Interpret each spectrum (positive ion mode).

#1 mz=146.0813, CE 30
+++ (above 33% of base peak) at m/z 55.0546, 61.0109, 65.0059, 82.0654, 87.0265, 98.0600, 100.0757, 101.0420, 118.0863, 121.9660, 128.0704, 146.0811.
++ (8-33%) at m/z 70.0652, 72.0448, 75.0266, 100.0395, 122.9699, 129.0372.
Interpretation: Precursor loses H2O to 128.0704, CO to 118.0863, CH2O2 to 100.0757, CH2O2 + H2O to 82.0654. Assigned ions: 128.0704 C6H10NO2+, 82.0654 C5H8N+, 55.0546 C4H7+. [M+H]+ of C6H11NO3; a weak lead is N-Isobutyrylglycine, CC(C)C(=O)NCC(=O)O or something close to it. Estimated probability 0.62. The spectrum may be mixed. Elutes at 116 s.
Structure candidates for C6H11NO3 [M+H]+, most likely first: N-Isobutyrylglycine, CC(C)C(=O)NCC(=O)O 20% | O=C(O)C1CCC(O)CN1 4% | something else 76%

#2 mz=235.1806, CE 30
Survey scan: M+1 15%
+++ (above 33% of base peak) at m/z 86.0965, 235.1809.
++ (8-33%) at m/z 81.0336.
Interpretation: Fragments: 86.0965 C5H12N+, 81.0336 C5H5O+. Ion C14H23N2O+, likely [M+H]+ of C14H22N2O; structure open. Estimated probability 0.82. Elutes at 117 s.

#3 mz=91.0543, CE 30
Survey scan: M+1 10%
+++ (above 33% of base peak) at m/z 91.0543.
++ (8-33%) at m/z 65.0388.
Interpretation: Composition C7H7+; not identified further. A better scan would help confirm this. Estimated probability 0.93. Elutes at 118 s.

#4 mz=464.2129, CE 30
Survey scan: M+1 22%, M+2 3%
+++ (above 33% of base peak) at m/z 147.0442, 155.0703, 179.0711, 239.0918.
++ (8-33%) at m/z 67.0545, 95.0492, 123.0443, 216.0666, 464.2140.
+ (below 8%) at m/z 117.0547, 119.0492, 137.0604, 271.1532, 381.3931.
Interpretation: Peaks explained: 239.0918 C12H15O5+, 155.0703 C8H11O3+, 147.0442 C9H7O2+. Ion formula probably C20H34NO11+. Estimated probability 0.66. Elutes at 121 s.

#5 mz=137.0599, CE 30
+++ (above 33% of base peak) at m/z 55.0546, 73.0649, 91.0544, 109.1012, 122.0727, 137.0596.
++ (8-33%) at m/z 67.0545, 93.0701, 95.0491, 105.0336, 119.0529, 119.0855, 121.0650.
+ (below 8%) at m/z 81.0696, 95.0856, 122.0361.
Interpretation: Precursor loses CH2O2 to 91.0544. Assigned ions: 93.0701 C7H9+, 91.0544 C7H7+, 55.0546 C4H7+. Ion C8H9O2+, likely [M+H]+ of C8H8O2; structure open. The spectrum may be mixed. Elutes at 122 s.

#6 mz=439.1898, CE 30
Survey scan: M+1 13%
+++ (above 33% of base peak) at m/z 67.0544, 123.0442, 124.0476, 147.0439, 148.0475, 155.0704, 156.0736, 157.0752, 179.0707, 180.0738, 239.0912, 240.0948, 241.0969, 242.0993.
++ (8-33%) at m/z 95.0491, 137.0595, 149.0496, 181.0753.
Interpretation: Small ions: 155.0704 C8H11O3+, 123.0442 C7H7O2+, 67.0544 C5H7+. Elutes at 122 s.

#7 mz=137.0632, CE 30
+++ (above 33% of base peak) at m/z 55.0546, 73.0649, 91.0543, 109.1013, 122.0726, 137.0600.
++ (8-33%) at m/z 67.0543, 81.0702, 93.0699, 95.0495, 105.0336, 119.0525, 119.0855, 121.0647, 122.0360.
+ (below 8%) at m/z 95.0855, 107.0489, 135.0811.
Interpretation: Small ions: 73.0649 C4H9O+. The spectrum may be mixed. Elutes at 123 s.

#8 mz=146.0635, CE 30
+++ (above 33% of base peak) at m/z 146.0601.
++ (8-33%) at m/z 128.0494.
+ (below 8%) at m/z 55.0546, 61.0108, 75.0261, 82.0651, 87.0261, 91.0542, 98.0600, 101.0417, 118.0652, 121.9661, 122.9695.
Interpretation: Small ions: 98.0600 C5H8NO+, 82.0651 C5H8N+, 55.0546 C4H7+. The spectrum may be mixed. Elutes at 124 s.

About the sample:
Source: Arabidopsis thaliana
Instrument: Thermo Q Exactive HF hybrid Orbitrap
Method: HILIC amide, positive mode
Material: plant tissue
Study: Arabidopsis Nit1 knockout metabolomics
